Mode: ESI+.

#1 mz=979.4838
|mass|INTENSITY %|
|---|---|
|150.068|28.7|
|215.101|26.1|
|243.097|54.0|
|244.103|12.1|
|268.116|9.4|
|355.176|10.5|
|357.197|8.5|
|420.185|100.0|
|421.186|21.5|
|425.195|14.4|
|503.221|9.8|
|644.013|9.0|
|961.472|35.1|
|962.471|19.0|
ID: Ion formula probably C48H67N8O14+. (p = 0.51). RT = 83 s.
Peak assignments: m/z 961.472 C48H65N8O13+ (loss of H2O)

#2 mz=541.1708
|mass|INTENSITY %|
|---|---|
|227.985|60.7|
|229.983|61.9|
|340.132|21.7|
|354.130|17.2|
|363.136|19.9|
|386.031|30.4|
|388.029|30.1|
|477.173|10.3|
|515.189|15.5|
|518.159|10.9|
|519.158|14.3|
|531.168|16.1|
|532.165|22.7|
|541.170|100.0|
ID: Formula candidates: C23H29N2O13+ (63% of fragment height). RT = 187 s

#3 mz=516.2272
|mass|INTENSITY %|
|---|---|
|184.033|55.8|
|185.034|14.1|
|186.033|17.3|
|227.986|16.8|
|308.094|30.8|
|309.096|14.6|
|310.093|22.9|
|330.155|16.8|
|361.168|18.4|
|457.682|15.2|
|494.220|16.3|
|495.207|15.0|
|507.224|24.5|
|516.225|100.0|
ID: Unknown. RT = 201 s

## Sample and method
Study organism: Rivulariaceae
MS platform: maXis
Method: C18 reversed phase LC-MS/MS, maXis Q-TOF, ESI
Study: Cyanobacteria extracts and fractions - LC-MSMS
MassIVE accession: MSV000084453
